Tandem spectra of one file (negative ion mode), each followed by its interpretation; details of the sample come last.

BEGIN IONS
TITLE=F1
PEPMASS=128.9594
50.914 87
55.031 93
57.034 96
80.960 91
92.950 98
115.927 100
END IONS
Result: Likely inorganic or metal-containing ion. Retention 2.9 min. Collision energy 35.

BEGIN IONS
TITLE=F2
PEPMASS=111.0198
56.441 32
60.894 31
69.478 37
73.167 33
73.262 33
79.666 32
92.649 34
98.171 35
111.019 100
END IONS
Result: The ion is C4H3N2O2-. A better scan would help confirm this. Some main peaks are unassigned, so the spectrum may be mixed. The spectrum may be mixed. Retention 2.9 min. Collision energy 35.

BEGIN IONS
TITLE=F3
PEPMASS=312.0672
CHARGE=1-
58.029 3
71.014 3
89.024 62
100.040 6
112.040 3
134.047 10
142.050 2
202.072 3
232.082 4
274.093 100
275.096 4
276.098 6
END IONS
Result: Likely formula C11H17NO7 ([M+Cl]-, ion C11H17ClNO7-). What was isolated is the M+2 isotope of that ion. Retention 2.9 min. Collision energy 35.

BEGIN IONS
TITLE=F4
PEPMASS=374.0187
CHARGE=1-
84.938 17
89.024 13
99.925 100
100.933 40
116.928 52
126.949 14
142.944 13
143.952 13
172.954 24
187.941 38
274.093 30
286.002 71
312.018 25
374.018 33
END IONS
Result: Likely inorganic or metal-containing ion. Retention 2.9 min. Collision energy 35.

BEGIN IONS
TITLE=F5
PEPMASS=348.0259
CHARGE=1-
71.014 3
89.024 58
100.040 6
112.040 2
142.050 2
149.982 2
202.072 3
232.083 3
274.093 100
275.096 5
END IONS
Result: No confident formula. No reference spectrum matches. Retention 2.9 min. Collision energy 35.

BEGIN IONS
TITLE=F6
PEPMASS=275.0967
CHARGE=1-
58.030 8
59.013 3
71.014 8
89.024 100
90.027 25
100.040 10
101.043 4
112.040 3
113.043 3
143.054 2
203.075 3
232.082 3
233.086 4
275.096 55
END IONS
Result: Likely formula C11H17NO7 ([M-H]-, ion C11H16NO7-). What was isolated is the M+1 isotope of that ion. Retention 2.9 min. Collision energy 35.

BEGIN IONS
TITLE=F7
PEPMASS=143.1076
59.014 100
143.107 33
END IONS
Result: Likely formula C8H16O2 ([M-H]-, ion C8H15O2-). A better scan would help confirm this. Retention 2.9 min. Collision energy 35.
Peaks:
- 59.014: C2H3O2-
- 143.107: C8H15O2- precursor
Structure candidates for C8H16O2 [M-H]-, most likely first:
- 22% Hexyl acetate, CCCCCCOC(C)=O
- 78% not listed

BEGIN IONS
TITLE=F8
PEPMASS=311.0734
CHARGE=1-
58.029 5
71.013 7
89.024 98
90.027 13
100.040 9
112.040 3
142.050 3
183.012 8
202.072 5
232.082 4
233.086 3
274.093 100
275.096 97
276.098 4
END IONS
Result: Likely formula C11H17NO7 ([M+Cl]-, ion C11H17ClNO7-). What was isolated is the M+1 isotope of that ion. Retention 2.9 min. Collision energy 35.

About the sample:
Organism: Vibrio cholerae
Mass spectrometer: Thermo Fusion Orbitrap
Method: hilic neg
Material: bacterial cells
Strain: N16961 background
Study: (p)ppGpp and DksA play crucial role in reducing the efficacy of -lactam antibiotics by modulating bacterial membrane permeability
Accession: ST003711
